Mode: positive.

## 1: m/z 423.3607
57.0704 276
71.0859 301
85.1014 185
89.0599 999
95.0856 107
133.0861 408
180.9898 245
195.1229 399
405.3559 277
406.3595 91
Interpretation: Best ion formula, uncertain: C30H47O+. Another ion of the same compound would help confirm this. Some main peaks are unassigned, so the spectrum may be mixed. It comes off at 320 s.

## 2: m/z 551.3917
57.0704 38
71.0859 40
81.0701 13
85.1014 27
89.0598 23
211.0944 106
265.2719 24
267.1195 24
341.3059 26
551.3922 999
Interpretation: Main product ions: 211.0944 C9H16NaO4+, 85.1014 C6H13+, 71.0859 C5H11+, 57.0704 C4H9+. Best ion formula, uncertain: C30H56NaO7+. It comes off at 336 s.

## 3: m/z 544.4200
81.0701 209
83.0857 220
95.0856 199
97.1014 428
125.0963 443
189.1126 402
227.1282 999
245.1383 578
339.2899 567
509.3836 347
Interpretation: Losses from the precursor: H2O + NH3 to 509.3836. Fragment formulas: 339.2899 C21H39O3+, 245.1383 C12H21O5+, 227.1282 C12H19O4+, 125.0963 C8H13O+. Best ion formula, uncertain: C30H58NO7+. It comes off at 322 s.

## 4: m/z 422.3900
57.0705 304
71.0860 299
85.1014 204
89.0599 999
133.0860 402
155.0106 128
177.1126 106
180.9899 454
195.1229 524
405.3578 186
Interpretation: Low-mass fragments fit 89.0599 C4H9O2+, 71.0860 C5H11+, 57.0705 C4H9+. Often a marker: 89.0599 (polyethylene glycol unit); isomers are possible. It comes off at 322 s.

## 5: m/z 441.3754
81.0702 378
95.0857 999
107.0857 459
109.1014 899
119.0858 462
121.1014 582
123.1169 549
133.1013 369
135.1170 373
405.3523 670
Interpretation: Best ion formula, uncertain: C30H49O2+. A better scan would help confirm this. It comes off at 320 s.

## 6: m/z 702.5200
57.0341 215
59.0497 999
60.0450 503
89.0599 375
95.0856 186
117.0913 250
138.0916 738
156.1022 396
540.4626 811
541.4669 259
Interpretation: Low-mass fragments fit 89.0599 C4H9O2+, 60.0450 C2H6NO+, 59.0497 C3H7O+. Often a marker: 89.0599 (polyethylene glycol unit); isomers are possible. Formula candidates: C42H73NO5P+ (score 0.10, explains 100%). It comes off at 330 s.

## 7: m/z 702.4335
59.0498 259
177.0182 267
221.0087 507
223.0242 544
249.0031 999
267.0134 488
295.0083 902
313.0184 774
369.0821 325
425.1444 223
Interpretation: Low-mass fragments fit 59.0498 C3H7O+. Formula candidates: C36H65NO10P+ (score 0.29, explains 100%). It comes off at 338 s.

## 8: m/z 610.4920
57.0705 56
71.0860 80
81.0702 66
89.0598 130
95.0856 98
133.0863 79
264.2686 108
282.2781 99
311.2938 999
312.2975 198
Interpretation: Peaks explained: 311.2938 C20H39O2+, 282.2781 C18H36NO+, 264.2686 C18H34N+. Tentatively CCCCCCCCCCCCCCCCCC(=O)OCCOCCOCCOCCOCCOCCOCCO or a related isomer (C32H64O9, [M+NH4]+). It comes off at 337 s.
Chance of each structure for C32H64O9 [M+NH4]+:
  CCCCCCCCCCCCCCCCCC(=O)OCCOCCOCCOCCOCCOCCOCCO: 65%
  something else: 35%

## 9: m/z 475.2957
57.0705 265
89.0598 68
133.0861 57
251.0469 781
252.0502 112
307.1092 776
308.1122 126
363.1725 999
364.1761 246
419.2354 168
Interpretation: Losses from the precursor: C4H8 to 419.2354. Assigned ions: 419.2354 C24H36O4P+, 363.1725 C20H28O4P+, 307.1092 C16H20O4P+, 251.0469 C12H12O4P+, 57.0705 C4H9+. C28H44O4P+; most likely C28H43O4P as [M+H]+. No structure assigned. Likely class: Organic phosphoric acids and derivatives. It comes off at 333 s.
Chance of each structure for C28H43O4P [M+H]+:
  bis(2,4-ditert-butylphenyl) hydrogen phosphate, CC(C)(C)c1ccc(OP(=O)(O)Oc2ccc(C(C)(C)C)cc2C(C)(C)C)c(C(C)(C)C)c1: 30%
  bis(2,6-ditert-butylphenyl) hydrogen phosphate, CC(C)(C)c1cccc(C(C)(C)C)c1OP(=O)(O)Oc1c(C(C)(C)C)cccc1C(C)(C)C: 7%
  CC(C)(C)CC(C)(C)c1ccc(OP(=O)(O)Oc2ccc(C(C)(C)CC(C)(C)C)cc2)cc1: 4%
  bis(3,5-ditert-butylphenyl) hydrogen phosphate, CC(C)(C)c1cc(OP(=O)(O)Oc2cc(C(C)(C)C)cc(C(C)(C)C)c2)cc(C(C)(C)C)c1: 3%
  something else: 56%

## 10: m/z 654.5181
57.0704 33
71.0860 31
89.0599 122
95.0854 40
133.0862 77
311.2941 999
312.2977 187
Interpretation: Assigned ions: 311.2941 C20H39O2+, 95.0854 C7H11+. Likely CCCCCCCCCCCCCCCCCC(=O)OCCOCCOCCOCCOCCOCCOCCOCCO or a close isomer (C34H68O10, [M+NH4]+). Likely class: Fatty Acyls. It comes off at 336 s.
Chance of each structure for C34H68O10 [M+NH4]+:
  CCCCCCCCCCCCCCCCCC(=O)OCCOCCOCCOCCOCCOCCOCCOCCO: 73%
  something else: 27%

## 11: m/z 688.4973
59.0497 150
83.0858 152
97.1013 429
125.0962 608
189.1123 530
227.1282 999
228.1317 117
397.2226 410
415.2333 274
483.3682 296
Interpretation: Fragments: 227.1282 C12H19O4+, 125.0962 C8H13O+. Best ion formula, uncertain: C37H70NO10+. It comes off at 332 s.

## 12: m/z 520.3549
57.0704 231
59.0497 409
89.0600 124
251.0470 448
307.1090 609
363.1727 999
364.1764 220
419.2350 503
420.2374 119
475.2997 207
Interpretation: Losses from the precursor: C2H7N to 475.2997. Fragment formulas: 419.2350 C24H36O4P+, 363.1727 C20H28O4P+, 307.1090 C16H20O4P+. Tentatively bis(2,4-ditert-butylphenyl) ethyl phosphate, CCOP(=O)(Oc1ccc(C(C)(C)C)cc1C(C)(C)C)Oc1ccc(C(C)(C)C)cc1C(C)(C)C (C30H47O4P, [M+NH4]+). It comes off at 336 s.
Chance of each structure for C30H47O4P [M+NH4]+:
  bis(2,4-ditert-butylphenyl) ethyl phosphate, CCOP(=O)(Oc1ccc(C(C)(C)C)cc1C(C)(C)C)Oc1ccc(C(C)(C)C)cc1C(C)(C)C: 63%
  something else: 37%

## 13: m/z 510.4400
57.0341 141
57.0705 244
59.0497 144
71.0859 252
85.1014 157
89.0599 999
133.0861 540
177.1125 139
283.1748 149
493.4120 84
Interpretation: Fragments: 85.1014 C6H13+, 71.0859 C5H11+, 57.0705 C4H9+. Tentatively CCCCCCCCCCCCCCCOCCOCCOCCOCCOCCOCCO or a related isomer (C27H56O7, [M+NH4]+). Likely class: Organooxygen compounds. It comes off at 320 s.
Chance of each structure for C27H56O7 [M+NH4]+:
  CCCCCCCCCCCCCCCOCCOCCOCCOCCOCCOCCO: 62%
  something else: 38%

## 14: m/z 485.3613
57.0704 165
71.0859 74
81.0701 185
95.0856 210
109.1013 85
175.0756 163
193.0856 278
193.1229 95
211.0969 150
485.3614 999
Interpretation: Best ion formula, uncertain: C31H49O4+. A better scan would help confirm this. It comes off at 328 s.

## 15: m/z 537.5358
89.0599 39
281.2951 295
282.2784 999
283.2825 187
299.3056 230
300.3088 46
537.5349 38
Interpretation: Peaks explained: 282.2784 C18H36NO+, 281.2951 C18H37N2+. Tentatively N-[2-(hexadecanoylamino)ethyl]hexadecanamide, CCCCCCCCCCCCCCCC(=O)NCCNC(=O)CCCCCCCCCCCCCCC or a related isomer (C34H68N2O2, [M+H]+). Likely class: Fatty Acyls. It comes off at 324 s.
Chance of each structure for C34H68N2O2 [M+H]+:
  N-[2-(hexadecanoylamino)ethyl]hexadecanamide, CCCCCCCCCCCCCCCC(=O)NCCNC(=O)CCCCCCCCCCCCCCC: 68%
  something else: 32%

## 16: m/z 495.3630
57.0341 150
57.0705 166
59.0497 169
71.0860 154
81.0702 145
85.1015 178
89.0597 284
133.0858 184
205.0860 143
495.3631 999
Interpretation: Best ion formula, uncertain: C27H52NaO6+. Another ion of the same compound would help confirm this. It comes off at 324 s.

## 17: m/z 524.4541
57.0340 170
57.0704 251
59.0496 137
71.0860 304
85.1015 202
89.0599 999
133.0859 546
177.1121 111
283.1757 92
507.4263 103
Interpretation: Losses from the precursor: NH3 to 507.4263. Assigned ions: 85.1015 C6H13+, 71.0860 C5H11+, 57.0704 C4H9+, 57.0340 C3H5O+. Tentatively CCCCCCCCCCCCCCCCOCCOCCOCCOCCOCCOCCO or a related isomer (C28H58O7, [M+NH4]+). It comes off at 331 s.
Chance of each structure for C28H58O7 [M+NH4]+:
  CCCCCCCCCCCCCCCCOCCOCCOCCOCCOCCOCCO: 64%
  something else: 36%

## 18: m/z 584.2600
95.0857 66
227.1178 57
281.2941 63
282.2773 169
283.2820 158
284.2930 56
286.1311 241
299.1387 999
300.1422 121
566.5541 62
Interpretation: Low-mass fragments fit 95.0857 C7H11+. It comes off at 337 s.

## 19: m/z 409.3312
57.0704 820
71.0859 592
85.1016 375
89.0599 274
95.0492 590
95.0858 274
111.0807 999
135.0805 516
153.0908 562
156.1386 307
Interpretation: Fragment formulas: 111.0807 C7H11O+, 71.0859 C5H11+, 57.0704 C4H9+. C25H45O4+; most likely C25H44O4 as [M+H]+. No structure assigned. It comes off at 325 s.

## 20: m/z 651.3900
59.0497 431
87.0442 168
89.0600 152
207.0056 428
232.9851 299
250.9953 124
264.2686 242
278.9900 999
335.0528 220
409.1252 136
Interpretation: Low-mass fragments fit 89.0600 C4H9O2+, 87.0442 C4H7O2+, 59.0497 C3H7O+. Often a marker: 89.0600 (polyethylene glycol unit); isomers are possible. It comes off at 327 s.

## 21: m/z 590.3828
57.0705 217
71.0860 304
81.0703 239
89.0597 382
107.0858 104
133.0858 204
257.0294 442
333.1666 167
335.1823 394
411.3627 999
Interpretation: Low-mass fragments fit 89.0597 C4H9O2+, 81.0703 C6H9+, 71.0860 C5H11+. Often a marker: 89.0597 (polyethylene glycol unit); isomers are possible. It comes off at 327 s.

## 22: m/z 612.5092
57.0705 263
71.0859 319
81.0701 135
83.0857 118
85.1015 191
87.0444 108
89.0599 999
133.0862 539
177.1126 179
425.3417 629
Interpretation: Fragment formulas: 85.1015 C6H13+, 71.0859 C5H11+, 57.0705 C4H9+. C32H70NO9+; most likely C32H66O9 as [M+NH4]+. No structure assigned. It comes off at 330 s.
Chance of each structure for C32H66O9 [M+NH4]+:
  CCCCCCCCCCCCCCCCOCCOCCOCCOCCOCCOCCOCCOCCO: 47%
  something else: 53%

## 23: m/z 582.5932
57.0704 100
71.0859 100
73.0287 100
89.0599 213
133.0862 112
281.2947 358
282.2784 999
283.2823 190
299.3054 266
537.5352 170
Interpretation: Losses from the precursor: C2H7N to 537.5352. Peaks explained: 299.3054 C18H39N2O+, 282.2784 C18H36NO+, 281.2947 C18H37N2+. Best ion formula, uncertain: C36H76N3O2+. It comes off at 329 s.
Chance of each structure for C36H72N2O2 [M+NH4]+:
  N-[2-(hexadecanoylamino)ethyl]octadecanamide, CCCCCCCCCCCCCCCCCC(=O)NCCNC(=O)CCCCCCCCCCCCCCC: 16%
  something else: 84%

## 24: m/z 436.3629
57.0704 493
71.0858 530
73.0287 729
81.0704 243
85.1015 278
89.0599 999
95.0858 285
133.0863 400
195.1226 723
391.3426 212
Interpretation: Losses from the precursor: CH3NO to 391.3426. Peaks explained: 195.1226 C8H19O5+, 73.0287 C3H5O2+, 71.0858 C5H11+. C23H50NO6+; most likely C23H46O6 as [M+NH4]+. No structure assigned. It comes off at 326 s.
Chance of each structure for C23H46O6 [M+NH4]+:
  CCCCCCCCCCCCCCOCCOCCOCCOCCOC=O (in silico): 21%
  something else: 79%

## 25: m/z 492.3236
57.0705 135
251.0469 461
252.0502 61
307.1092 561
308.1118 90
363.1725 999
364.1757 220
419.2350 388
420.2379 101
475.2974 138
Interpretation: Losses from the precursor: NH3 to 475.2974. Assigned ions: 363.1725 C20H28O4P+, 307.1092 C16H20O4P+, 251.0469 C12H12O4P+. Tentatively bis(2,4-ditert-butylphenyl) hydrogen phosphate, CC(C)(C)c1ccc(OP(=O)(O)Oc2ccc(C(C)(C)C)cc2C(C)(C)C)c(C(C)(C)C)c1 (C28H43O4P, [M+NH4]+). Likely class: Organic phosphoric acids and derivatives. It comes off at 333 s.
Chance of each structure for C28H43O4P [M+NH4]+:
  bis(2,4-ditert-butylphenyl) hydrogen phosphate, CC(C)(C)c1ccc(OP(=O)(O)Oc2ccc(C(C)(C)C)cc2C(C)(C)C)c(C(C)(C)C)c1: 64%
  bis(2,6-ditert-butylphenyl) hydrogen phosphate, CC(C)(C)c1cccc(C(C)(C)C)c1OP(=O)(O)Oc1c(C(C)(C)C)cccc1C(C)(C)C: 4%
  bis(3,5-ditert-butylphenyl) hydrogen phosphate, CC(C)(C)c1cc(OP(=O)(O)Oc2cc(C(C)(C)C)cc(C(C)(C)C)c2)cc(C(C)(C)C)c1: 3%
  something else: 29%

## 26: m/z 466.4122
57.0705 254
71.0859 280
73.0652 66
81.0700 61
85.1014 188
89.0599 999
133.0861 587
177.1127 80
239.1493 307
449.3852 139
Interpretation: Losses from the precursor: NH3 to 449.3852. Main product ions: 449.3852 C25H53O6+, 239.1493 C10H23O6+, 85.1014 C6H13+, 73.0652 C4H9O+, 71.0859 C5H11+, 57.0705 C4H9+. Tentatively CCCCCCCCCCCCCCCOCCOCCOCCOCCOCCO or a related isomer (C25H52O6, [M+NH4]+). Likely class: Organooxygen compounds. It comes off at 321 s.
Chance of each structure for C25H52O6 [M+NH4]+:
  CCCCCCCCCCCCCCCOCCOCCOCCOCCOCCO: 56%
  something else: 44%

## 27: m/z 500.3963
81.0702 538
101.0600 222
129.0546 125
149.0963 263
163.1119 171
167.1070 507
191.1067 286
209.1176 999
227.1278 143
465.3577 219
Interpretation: Losses from the precursor: H2O + NH3 to 465.3577. C28H54NO6+; most likely C28H50O6 as [M+NH4]+. No structure assigned. A better scan would help confirm this. It comes off at 329 s.

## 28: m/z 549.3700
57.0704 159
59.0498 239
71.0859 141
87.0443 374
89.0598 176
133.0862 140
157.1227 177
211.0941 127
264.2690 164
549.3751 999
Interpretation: Low-mass fragments fit 89.0598 C4H9O2+, 87.0443 C4H7O2+, 59.0498 C3H7O+. Often a marker: 89.0598 (polyethylene glycol unit); isomers are possible. It comes off at 322 s.

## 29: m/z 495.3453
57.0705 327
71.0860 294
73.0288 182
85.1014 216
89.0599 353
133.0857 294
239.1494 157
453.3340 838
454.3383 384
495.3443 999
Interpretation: Losses from the precursor: C2H2O to 453.3340. C30H48NaO4+; most likely C30H48O4 as [M+Na]+. No structure assigned. A better scan would help confirm this. It comes off at 330 s.
Chance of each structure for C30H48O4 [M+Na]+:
  CC(=O)Oc1cccc(CC=C(C)CCCC(C)CCCC(C)CCCC(C)C)c1OC(C)=O: 6%
  CC(=O)Oc1ccc(CC=C(C)CCCC(C)CCCC(C)CCCC(C)C)cc1OC(C)=O: 5%
  CC(=O)Oc1ccc(OC(C)=O)c(CC=C(C)CCCC(C)CCCC(C)CCCC(C)C)c1: 3%
  something else: 86%

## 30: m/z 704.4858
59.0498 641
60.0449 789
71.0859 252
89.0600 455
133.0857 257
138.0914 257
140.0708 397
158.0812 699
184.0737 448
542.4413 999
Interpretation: Low-mass fragments fit 89.0600 C4H9O2+, 60.0449 C2H6NO+, 59.0498 C3H7O+. Often a marker: 89.0600 (polyethylene glycol unit); isomers are possible. Formula candidates: C37H71NO9P+ (score 0.35, explains 100%). It comes off at 329 s.

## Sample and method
Species: Homo sapiens
Mass spectrometer: Q Exactive
Method: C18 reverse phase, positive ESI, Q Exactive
Extract: ethanol-water (9:1)
Material: feces
Time: day 7
Repository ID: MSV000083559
